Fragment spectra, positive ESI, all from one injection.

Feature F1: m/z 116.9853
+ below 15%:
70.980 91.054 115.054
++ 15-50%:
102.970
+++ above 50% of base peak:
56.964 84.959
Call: Reads as inorganic or metal-containing ion. Eluted at 723 s.

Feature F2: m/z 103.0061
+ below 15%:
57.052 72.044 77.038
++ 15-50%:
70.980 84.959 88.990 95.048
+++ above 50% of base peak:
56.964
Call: Reads as inorganic or metal-containing ion. Eluted at 724 s.

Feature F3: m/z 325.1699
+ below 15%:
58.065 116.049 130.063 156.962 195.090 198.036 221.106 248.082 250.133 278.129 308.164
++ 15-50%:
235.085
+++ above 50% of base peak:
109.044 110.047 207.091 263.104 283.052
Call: [M+H]+ of C20H21FN2O; best candidate, uncertain: Citalopram, CN(C)CCCC1(c2ccc(F)cc2)OCc2cc(C#N)ccc21. Eluted at 726 s.
Assigned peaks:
- 58.065 C3H8N+
- 109.044 C7H6F+
- 110.047 C5H6N2O+•
- 116.049 C8H6N+
- 130.063 C9H8N+ (loss of C11H14FNO)
- 195.090 C13H11N2+ (loss of C7H11FO)
- 235.085 C15H11N2O+ (loss of C5H11F)
- 250.133 C18H18O+•
Ranked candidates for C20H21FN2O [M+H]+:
- Citalopram, CN(C)CCCC1(c2ccc(F)cc2)OCc2cc(C#N)ccc21 (0.65)
- other (0.35)

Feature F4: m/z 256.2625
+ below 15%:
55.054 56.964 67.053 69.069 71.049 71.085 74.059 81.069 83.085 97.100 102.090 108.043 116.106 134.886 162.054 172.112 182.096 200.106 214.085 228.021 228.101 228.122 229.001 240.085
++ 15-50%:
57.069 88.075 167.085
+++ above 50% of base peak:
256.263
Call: The ion is C16H34NO+. Eluted at 727 s.
Assigned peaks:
- 55.054 C4H7+
- 57.069 C4H9+ (loss of C12H25NO)
- 67.053 C5H7+ (loss of C11H27NO)
- 69.069 C5H9+ (loss of C11H25NO)
- 71.049 C4H7O+ (loss of C12H27N)
- 71.085 C5H11+ (loss of C11H23NO)
- 74.059 C3H8NO+ (loss of C13H26)
- 81.069 C6H9+ (loss of C10H25NO)
- 83.085 C6H11+ (loss of C10H23NO)
- 88.075 C4H10NO+ (loss of C12H24)
- 97.100 C7H13+ (loss of C9H21NO)
- 102.090 C5H12NO+ (loss of C11H22)
- 116.106 C6H14NO+ (loss of C10H20)
- 256.263 C16H34NO+ (precursor)

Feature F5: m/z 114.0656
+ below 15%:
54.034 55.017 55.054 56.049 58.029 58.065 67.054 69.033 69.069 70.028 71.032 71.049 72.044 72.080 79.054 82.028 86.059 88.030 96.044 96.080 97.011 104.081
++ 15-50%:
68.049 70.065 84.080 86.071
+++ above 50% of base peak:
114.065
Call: The ion is C4H8N3O+. Possibly formed in the source. Eluted at 728 s.

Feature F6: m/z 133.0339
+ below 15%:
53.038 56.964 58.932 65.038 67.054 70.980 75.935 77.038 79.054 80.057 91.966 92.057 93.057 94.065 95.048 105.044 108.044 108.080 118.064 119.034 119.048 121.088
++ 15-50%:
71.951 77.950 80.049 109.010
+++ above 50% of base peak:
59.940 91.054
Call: Reads as magnesium adduct ion (MgC3H9O4+). This scan alone may not settle the call. Eluted at 729 s.

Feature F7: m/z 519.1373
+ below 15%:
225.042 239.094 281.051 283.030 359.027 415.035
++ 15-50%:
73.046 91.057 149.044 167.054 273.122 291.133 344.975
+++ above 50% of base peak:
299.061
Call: Reads as siloxane background ion. Eluted at 730 s.

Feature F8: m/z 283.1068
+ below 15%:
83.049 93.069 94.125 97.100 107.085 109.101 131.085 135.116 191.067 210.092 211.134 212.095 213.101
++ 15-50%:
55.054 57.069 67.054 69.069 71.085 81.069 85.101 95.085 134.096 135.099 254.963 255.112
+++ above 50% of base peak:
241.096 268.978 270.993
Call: The ion is C16H15N2O3+. This scan alone may not settle the call. Eluted at 730 s.

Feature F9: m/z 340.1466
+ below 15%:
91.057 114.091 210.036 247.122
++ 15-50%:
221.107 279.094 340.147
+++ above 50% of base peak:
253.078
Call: [M+H]+ of C19H21N3OS; best candidate, uncertain: Quetiapine Hydroxy Impurity, OCCN1CCN(C2=Nc3ccccc3Sc3ccccc32)CC1. Eluted at 730 s.
Assigned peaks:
- 91.057 C4H11S+
- 114.091 C6H12NO+
- 210.036 C13H8NS+ (loss of C6H14N2O)
- 221.107 C15H13N2+ (loss of C4H9NOS)
- 247.122 C17H15N2+ (loss of C2H7NOS)
- 253.078 C15H13N2S+ (loss of C4H9NO)
- 279.094 C17H15N2S+ (loss of C2H7NO)
- 340.147 C19H22N3OS+ (precursor)
Ranked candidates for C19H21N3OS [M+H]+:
- Quetiapine Hydroxy Impurity, OCCN1CCN(C2=Nc3ccccc3Sc3ccccc32)CC1 (0.70)
- [CH2-][S+]1C2=C(C=C=C2)C(N2CCN(CCO)CC2)=Nc2ccccc21 (in silico) (0.03)
- other (0.27)

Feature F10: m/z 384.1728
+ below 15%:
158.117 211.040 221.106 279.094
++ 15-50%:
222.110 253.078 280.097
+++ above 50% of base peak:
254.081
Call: [M+H]+ of C21H25N3O2S, probably Quetiapine, OCCOCCN1CCN(C2=Nc3ccccc3Sc3ccccc32)CC1. Much of the strong signal is not assigned to this ion. Eluted at 731 s.

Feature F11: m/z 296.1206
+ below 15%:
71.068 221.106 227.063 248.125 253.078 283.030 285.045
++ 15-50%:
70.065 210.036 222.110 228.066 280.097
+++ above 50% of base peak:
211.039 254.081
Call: The ion is C17H18N3S+. Much of the strong signal is not assigned to this ion. Eluted at 731 s.

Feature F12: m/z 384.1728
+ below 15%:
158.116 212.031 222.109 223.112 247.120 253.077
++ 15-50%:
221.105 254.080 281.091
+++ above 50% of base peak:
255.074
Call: The ion is C21H26N3O2S+. Much of the strong signal is not assigned to this ion. Eluted at 732 s.

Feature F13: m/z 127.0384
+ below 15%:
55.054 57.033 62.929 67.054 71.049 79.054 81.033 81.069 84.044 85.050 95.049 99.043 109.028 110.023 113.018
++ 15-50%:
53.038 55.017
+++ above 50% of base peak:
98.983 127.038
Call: The ion is C6H7O3+. Eluted at 732 s.
Assigned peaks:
- 53.038 C4H5+ (loss of C2H2O3)
- 55.017 C3H3O+ (loss of C3H4O2)
- 55.054 C4H7+ (loss of C2O3)
- 57.033 C3H5O+ (loss of C3H2O2)
- 71.049 C4H7O+ (loss of C2O2)
- 81.033 C5H5O+ (loss of CH2O2)
- 99.043 C5H7O2+ (loss of CO)
- 109.028 C6H5O2+ (loss of H2O)
- 127.038 C6H7O3+ (precursor)

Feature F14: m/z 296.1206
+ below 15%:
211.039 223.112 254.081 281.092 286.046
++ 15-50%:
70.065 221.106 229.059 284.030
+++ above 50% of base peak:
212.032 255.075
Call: The ion is C17H18N3S+. Much of the strong signal is not assigned to this ion. Eluted at 732 s.

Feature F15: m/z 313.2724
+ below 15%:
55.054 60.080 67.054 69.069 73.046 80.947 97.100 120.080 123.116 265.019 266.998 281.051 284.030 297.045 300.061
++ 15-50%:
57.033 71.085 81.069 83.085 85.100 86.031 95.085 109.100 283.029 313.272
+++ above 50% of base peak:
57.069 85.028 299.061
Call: The ion is C19H37O3+. Likely class: Glycerolipids. Eluted at 733 s.
Assigned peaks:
- 55.054 C4H7+
- 57.033 C3H5O+
- 57.069 C4H9+
- 67.054 C5H7+
- 69.069 C5H9+
- 71.085 C5H11+
- 81.069 C6H9+
- 83.085 C6H11+
- 85.028 C4H5O2+
- 85.100 C6H13+
- 95.085 C7H11+
- 97.100 C7H13+
- 109.100 C8H13+
- 123.116 C9H15+ (loss of C10H22O3)
- 313.272 C19H37O3+ (precursor)

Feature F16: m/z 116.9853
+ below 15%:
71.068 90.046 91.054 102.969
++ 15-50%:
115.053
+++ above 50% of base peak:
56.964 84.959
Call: Reads as inorganic or metal-containing ion. Eluted at 735 s.

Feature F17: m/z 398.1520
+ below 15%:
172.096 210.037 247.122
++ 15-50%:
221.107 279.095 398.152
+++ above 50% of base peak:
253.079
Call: The ion is C21H24N3O3S+. Eluted at 735 s.

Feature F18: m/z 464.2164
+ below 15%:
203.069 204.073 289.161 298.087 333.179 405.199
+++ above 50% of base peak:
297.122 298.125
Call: The ion is C26H30N3O5+. This scan alone may not settle the call. Eluted at 736 s.

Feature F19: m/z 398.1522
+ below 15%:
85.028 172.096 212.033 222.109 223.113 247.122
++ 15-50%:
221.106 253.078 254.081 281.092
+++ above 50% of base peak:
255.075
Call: [M+H]+ of C21H23N3O3S; best candidate, uncertain: O=C(O)COCCN1CCN(C2=Nc3ccccc3Sc3ccccc32)CC1. Likely class: Benzothiazepines. Eluted at 736 s.
Assigned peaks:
- 85.028 C4H5O2+
- 172.096 C8H14NO3+
- 221.106 C15H13N2+ (loss of C6H11NO3S)
- 247.122 C17H15N2+ (loss of C4H9NO3S)
- 253.078 C15H13N2S+ (loss of C6H11NO3)
- 254.081 C18H10N2+•
- 255.075 C14H11N2O3+ (loss of C7H13NS)
Ranked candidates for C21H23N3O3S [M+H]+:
- O=C(O)COCCN1CCN(C2=Nc3ccccc3Sc3ccccc32)CC1 (0.64)
- other (0.36)

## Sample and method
Source: Homo sapiens
MS platform: Orbitrap Fusion Lumos
Preparation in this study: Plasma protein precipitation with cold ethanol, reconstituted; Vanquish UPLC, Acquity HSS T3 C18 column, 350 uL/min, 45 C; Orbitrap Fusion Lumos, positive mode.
Sample: material: plasma (NIST SRM 1950); method: C18 HSS T3, positive mode; extract: cold ethanol protein precipitation
Title: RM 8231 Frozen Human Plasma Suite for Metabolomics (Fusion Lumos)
